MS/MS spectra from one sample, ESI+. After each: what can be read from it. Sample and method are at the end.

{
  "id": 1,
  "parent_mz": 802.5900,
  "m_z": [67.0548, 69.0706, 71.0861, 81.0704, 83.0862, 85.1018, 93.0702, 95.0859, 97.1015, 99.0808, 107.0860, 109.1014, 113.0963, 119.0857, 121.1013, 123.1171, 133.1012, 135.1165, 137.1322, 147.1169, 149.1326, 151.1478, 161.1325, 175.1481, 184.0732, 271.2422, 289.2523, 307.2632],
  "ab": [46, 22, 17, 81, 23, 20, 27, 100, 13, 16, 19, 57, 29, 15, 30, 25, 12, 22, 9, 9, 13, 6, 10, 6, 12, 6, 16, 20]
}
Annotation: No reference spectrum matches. No formula scored well. Small ions: 161.1325 C12H17+, 151.1478 C11H19+, 149.1326 C11H17+, 147.1169 C11H15+, 137.1322 C10H17+, 133.1012 C10H13+, 119.0857 C9H11+, 113.0963 C7H13O+, 109.1014 C8H13+, 107.0860 C8H11+, 99.0808 C6H11O+, 97.1015 C7H13+, 95.0859 C7H11+, 93.0702 C7H9+, 85.1018 C6H13+, 83.0862 C6H11+, 81.0704 C6H9+, 71.0861 C5H11+, 69.0706 C5H9+, 67.0548 C5H7+. It comes off at 499 s.

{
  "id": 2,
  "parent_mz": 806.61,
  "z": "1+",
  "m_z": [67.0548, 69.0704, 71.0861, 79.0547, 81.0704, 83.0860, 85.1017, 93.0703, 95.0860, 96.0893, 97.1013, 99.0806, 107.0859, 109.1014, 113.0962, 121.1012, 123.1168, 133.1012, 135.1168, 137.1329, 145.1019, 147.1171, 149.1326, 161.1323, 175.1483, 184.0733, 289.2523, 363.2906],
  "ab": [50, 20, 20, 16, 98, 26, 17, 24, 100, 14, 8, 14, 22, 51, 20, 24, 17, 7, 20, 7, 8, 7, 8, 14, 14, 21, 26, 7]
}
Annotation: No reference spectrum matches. No formula scored well. Small ions: 161.1323 C12H17+, 149.1326 C11H17+, 147.1171 C11H15+, 145.1019 C11H13+, 137.1329 C10H17+, 133.1012 C10H13+, 113.0962 C7H13O+, 109.1014 C8H13+, 107.0859 C8H11+, 99.0806 C6H11O+, 97.1013 C7H13+, 95.0860 C7H11+, 93.0703 C7H9+, 85.1017 C6H13+, 83.0860 C6H11+, 81.0704 C6H9+, 79.0547 C6H7+, 71.0861 C5H11+, 69.0704 C5H9+, 67.0548 C5H7+. It comes off at 500 s.

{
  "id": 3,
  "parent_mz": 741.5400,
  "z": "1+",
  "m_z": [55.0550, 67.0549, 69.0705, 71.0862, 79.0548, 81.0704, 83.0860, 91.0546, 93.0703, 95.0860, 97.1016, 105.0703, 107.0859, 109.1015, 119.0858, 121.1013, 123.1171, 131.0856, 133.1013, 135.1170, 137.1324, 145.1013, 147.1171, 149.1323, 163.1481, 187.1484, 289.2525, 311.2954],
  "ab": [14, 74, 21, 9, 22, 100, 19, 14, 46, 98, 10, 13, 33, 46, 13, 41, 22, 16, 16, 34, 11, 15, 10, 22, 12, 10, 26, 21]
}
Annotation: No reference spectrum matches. No formula scored well. Small ions: 163.1481 C12H19+, 149.1323 C11H17+, 147.1171 C11H15+, 145.1013 C11H13+, 137.1324 C10H17+, 133.1013 C10H13+, 131.0856 C10H11+, 119.0858 C9H11+, 109.1015 C8H13+, 107.0859 C8H11+, 105.0703 C8H9+, 97.1016 C7H13+, 95.0860 C7H11+, 93.0703 C7H9+, 91.0546 C7H7+, 83.0860 C6H11+, 81.0704 C6H9+, 79.0548 C6H7+, 71.0862 C5H11+, 69.0705 C5H9+, 67.0549 C5H7+. It comes off at 501 s.

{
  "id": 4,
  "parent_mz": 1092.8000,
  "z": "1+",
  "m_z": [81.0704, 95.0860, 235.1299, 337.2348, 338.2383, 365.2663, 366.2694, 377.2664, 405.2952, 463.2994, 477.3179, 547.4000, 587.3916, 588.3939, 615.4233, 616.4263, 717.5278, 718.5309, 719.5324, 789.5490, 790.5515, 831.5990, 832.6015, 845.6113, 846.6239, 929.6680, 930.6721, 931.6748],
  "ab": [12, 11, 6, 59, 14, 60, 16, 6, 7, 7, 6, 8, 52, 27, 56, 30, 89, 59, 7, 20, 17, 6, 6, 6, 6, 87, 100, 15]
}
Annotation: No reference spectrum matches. No formula scored well. Small ions: 95.0860 C7H11+, 81.0704 C6H9+. It comes off at 501 s.

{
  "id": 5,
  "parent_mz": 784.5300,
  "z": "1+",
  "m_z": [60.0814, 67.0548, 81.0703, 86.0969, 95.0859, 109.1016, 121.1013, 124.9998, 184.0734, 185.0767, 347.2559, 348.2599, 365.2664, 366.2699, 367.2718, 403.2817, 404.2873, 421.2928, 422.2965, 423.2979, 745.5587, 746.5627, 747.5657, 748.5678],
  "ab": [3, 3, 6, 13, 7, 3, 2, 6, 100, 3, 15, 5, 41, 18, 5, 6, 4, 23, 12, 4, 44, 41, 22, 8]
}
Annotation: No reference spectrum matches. No formula scored well. Small ions: 95.0859 C7H11+, 86.0969 C5H12N+, 81.0703 C6H9+. It comes off at 501 s.

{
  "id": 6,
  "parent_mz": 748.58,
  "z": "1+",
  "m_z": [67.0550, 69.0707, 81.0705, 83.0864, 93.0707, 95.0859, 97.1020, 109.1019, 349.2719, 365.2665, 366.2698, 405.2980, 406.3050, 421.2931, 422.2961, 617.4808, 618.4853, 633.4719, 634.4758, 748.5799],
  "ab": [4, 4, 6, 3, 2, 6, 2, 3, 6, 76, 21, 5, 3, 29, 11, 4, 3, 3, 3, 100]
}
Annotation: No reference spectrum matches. No formula scored well. Small ions: 95.0859 C7H11+, 81.0705 C6H9+. It comes off at 502 s.

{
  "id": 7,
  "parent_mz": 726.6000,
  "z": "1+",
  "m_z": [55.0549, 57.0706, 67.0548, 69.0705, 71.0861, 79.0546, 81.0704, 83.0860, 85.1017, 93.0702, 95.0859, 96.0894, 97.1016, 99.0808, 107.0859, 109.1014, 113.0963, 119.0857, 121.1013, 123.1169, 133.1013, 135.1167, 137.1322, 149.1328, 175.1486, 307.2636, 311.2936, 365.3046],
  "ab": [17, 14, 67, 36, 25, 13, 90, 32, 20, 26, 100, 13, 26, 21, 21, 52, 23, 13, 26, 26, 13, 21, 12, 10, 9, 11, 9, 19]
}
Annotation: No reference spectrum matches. No formula scored well. Small ions: 149.1328 C11H17+, 137.1322 C10H17+, 133.1013 C10H13+, 119.0857 C9H11+, 113.0963 C7H13O+, 109.1014 C8H13+, 107.0859 C8H11+, 99.0808 C6H11O+, 97.1016 C7H13+, 95.0859 C7H11+, 93.0702 C7H9+, 85.1017 C6H13+, 83.0860 C6H11+, 81.0704 C6H9+, 79.0546 C6H7+, 71.0861 C5H11+, 69.0705 C5H9+, 67.0548 C5H7+. It comes off at 503 s.

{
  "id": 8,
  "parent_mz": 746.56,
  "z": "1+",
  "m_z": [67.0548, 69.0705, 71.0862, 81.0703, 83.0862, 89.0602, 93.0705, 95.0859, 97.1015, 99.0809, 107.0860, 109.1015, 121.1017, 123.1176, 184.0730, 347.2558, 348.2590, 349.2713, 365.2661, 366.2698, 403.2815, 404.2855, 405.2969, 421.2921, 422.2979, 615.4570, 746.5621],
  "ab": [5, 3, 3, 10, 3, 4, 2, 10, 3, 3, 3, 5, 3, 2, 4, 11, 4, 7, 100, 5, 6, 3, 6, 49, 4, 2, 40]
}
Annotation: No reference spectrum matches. No formula scored well. Small ions: 95.0859 C7H11+, 81.0703 C6H9+, 67.0548 C5H7+. It comes off at 503 s.

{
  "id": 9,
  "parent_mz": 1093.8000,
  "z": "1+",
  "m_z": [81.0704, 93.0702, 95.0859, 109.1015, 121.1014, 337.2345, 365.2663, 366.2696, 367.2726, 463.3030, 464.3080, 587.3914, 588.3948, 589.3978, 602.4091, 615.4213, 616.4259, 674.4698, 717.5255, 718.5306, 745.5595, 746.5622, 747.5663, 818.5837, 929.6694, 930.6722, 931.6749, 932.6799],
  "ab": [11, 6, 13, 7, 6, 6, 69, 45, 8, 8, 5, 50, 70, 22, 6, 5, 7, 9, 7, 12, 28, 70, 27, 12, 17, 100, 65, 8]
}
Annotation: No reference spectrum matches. No formula scored well. Small ions: 109.1015 C8H13+, 95.0859 C7H11+, 93.0702 C7H9+, 81.0704 C6H9+. It comes off at 504 s.

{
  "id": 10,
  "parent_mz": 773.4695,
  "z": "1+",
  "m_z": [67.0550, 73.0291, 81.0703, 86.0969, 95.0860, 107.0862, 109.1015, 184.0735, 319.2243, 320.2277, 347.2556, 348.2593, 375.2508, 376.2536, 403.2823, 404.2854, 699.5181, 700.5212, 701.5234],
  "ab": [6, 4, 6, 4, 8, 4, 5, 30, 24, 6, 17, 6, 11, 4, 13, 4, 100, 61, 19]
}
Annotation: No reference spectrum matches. No formula scored well. Small ions: 109.1015 C8H13+, 95.0860 C7H11+, 81.0703 C6H9+. It comes off at 506 s.

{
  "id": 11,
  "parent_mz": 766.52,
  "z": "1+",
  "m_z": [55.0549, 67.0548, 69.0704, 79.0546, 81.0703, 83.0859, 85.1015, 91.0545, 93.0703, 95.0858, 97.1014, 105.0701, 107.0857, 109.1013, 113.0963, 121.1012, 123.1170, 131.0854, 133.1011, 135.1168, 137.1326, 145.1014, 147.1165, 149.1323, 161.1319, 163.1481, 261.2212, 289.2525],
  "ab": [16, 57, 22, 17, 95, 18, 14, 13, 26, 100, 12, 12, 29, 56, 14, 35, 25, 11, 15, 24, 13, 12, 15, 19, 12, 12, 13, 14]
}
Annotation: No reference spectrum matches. No formula scored well. Small ions: 163.1481 C12H19+, 149.1323 C11H17+, 145.1014 C11H13+, 137.1326 C10H17+, 133.1011 C10H13+, 131.0854 C10H11+, 113.0963 C7H13O+, 109.1013 C8H13+, 107.0857 C8H11+, 105.0701 C8H9+, 97.1014 C7H13+, 95.0858 C7H11+, 93.0703 C7H9+, 91.0545 C7H7+, 85.1015 C6H13+, 83.0859 C6H11+, 81.0703 C6H9+, 79.0546 C6H7+, 69.0704 C5H9+, 67.0548 C5H7+. It comes off at 506 s.

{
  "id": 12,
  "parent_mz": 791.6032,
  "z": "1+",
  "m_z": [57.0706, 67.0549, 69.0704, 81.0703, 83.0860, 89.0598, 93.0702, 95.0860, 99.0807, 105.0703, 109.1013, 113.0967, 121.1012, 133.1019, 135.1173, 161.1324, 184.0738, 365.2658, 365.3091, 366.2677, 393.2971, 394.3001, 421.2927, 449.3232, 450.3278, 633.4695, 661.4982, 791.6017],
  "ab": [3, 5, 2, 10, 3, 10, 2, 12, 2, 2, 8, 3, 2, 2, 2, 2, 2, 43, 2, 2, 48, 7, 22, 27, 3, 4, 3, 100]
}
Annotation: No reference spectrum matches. No formula scored well. Small ions: 113.0967 C7H13O+, 109.1013 C8H13+, 99.0807 C6H11O+, 95.0860 C7H11+, 89.0598 C4H9O2+, 83.0860 C6H11+, 81.0703 C6H9+. Possible markers: 89.0598 (polyethylene glycol unit). It comes off at 508 s.

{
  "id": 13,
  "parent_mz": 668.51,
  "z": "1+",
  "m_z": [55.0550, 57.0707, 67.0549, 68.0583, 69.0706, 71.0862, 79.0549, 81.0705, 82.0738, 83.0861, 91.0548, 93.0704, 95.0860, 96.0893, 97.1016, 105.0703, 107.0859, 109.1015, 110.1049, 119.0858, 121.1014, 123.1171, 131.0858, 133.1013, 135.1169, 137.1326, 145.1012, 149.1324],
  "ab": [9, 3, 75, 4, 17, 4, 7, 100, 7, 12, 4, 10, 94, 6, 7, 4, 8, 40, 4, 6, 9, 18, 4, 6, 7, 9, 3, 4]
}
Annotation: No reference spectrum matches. No formula scored well. Small ions: 137.1326 C10H17+, 133.1013 C10H13+, 119.0858 C9H11+, 109.1015 C8H13+, 107.0859 C8H11+, 97.1016 C7H13+, 95.0860 C7H11+, 93.0704 C7H9+, 83.0861 C6H11+, 81.0705 C6H9+, 79.0549 C6H7+, 69.0706 C5H9+. It comes off at 509 s.

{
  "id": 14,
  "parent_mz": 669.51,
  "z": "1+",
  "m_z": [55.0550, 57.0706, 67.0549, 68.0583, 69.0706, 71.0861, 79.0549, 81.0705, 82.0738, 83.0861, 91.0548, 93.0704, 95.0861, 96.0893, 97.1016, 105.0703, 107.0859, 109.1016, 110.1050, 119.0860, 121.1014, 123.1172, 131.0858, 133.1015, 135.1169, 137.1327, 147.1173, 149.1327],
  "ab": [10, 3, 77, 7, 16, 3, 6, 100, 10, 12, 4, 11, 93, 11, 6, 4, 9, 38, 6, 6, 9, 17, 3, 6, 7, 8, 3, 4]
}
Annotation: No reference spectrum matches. No formula scored well. Small ions: 137.1327 C10H17+, 133.1015 C10H13+, 119.0860 C9H11+, 109.1016 C8H13+, 107.0859 C8H11+, 97.1016 C7H13+, 95.0861 C7H11+, 93.0704 C7H9+, 83.0861 C6H11+, 81.0705 C6H9+, 79.0549 C6H7+. It comes off at 509 s.

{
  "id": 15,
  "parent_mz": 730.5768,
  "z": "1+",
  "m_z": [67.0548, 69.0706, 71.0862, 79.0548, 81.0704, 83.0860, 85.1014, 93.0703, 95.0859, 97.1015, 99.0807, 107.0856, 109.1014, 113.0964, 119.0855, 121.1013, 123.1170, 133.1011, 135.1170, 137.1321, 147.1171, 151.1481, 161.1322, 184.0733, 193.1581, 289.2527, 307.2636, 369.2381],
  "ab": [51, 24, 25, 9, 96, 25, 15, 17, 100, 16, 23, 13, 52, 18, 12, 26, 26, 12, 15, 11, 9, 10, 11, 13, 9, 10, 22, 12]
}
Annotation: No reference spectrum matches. No formula scored well. Small ions: 161.1322 C12H17+, 151.1481 C11H19+, 147.1171 C11H15+, 133.1011 C10H13+, 119.0855 C9H11+, 113.0964 C7H13O+, 109.1014 C8H13+, 107.0856 C8H11+, 99.0807 C6H11O+, 97.1015 C7H13+, 95.0859 C7H11+, 93.0703 C7H9+, 85.1014 C6H13+, 83.0860 C6H11+, 81.0704 C6H9+, 79.0548 C6H7+, 71.0862 C5H11+, 69.0706 C5H9+, 67.0548 C5H7+. It comes off at 509 s.

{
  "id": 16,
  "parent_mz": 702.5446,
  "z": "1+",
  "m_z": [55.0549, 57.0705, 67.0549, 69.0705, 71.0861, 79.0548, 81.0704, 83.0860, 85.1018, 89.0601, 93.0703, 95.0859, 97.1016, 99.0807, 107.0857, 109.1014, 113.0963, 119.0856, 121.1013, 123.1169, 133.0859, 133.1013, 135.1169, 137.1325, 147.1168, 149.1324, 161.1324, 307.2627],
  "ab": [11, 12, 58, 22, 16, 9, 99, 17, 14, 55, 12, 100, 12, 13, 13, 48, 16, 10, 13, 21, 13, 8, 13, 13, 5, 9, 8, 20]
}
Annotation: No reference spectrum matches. No formula scored well. Small ions: 161.1324 C12H17+, 149.1324 C11H17+, 137.1325 C10H17+, 133.1013 C10H13+, 133.0859 C6H13O3+, 119.0856 C9H11+, 113.0963 C7H13O+, 109.1014 C8H13+, 107.0857 C8H11+, 99.0807 C6H11O+, 97.1016 C7H13+, 95.0859 C7H11+, 93.0703 C7H9+, 89.0601 C4H9O2+, 85.1018 C6H13+, 83.0860 C6H11+, 81.0704 C6H9+, 79.0548 C6H7+, 71.0861 C5H11+, 69.0705 C5H9+, 67.0549 C5H7+, 57.0705 C4H9+. Possible markers: 89.0601 (polyethylene glycol unit). It comes off at 510 s.

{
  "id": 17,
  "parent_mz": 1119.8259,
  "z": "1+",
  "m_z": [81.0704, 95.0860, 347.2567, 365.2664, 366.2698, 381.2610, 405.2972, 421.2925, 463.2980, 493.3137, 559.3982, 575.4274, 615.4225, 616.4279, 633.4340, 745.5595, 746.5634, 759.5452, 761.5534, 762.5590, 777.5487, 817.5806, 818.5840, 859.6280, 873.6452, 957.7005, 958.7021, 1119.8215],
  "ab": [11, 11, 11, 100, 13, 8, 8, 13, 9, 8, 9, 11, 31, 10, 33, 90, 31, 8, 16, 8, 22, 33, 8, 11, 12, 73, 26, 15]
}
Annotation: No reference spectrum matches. No formula scored well. Small ions: 95.0860 C7H11+, 81.0704 C6H9+. It comes off at 510 s.

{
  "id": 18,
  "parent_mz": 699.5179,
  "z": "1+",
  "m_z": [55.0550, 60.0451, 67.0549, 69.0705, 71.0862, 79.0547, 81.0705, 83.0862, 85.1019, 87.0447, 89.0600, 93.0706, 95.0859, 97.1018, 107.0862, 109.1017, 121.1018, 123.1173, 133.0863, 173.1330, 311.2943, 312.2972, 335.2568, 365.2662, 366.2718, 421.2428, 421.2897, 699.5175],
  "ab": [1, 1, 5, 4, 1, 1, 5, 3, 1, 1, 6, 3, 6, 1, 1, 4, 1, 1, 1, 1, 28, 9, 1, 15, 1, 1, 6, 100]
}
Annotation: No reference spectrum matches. No formula scored well. Small ions: 109.1017 C8H13+, 95.0859 C7H11+, 93.0706 C7H9+, 89.0600 C4H9O2+, 83.0862 C6H11+, 81.0705 C6H9+, 69.0705 C5H9+. Possible markers: 89.0600 (polyethylene glycol unit). It comes off at 511 s.

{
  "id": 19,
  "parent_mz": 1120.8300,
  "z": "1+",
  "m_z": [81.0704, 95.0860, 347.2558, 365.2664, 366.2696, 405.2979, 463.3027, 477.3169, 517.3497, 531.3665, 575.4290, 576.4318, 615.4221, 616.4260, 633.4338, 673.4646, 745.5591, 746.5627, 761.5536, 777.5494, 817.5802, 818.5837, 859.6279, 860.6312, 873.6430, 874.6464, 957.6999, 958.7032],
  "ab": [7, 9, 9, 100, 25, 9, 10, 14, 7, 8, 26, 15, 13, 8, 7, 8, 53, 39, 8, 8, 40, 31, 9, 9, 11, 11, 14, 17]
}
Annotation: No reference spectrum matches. No formula scored well. Small ions: 95.0860 C7H11+, 81.0704 C6H9+. It comes off at 511 s.

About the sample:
Organism or sample type: Euphorbiaceae
Acquired on: Q-Exactive Plus
Preparation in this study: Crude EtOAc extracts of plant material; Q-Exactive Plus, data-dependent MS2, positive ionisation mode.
Method: Q-Exactive Plus, ddMS2, positive mode
Setting: New Caledonia
Extract: ethyl acetate
Material: plant crude extract
Data set: New Caledonian Euphorbiaceae part1
Keywords: euphorbiaceae, new-caledonia
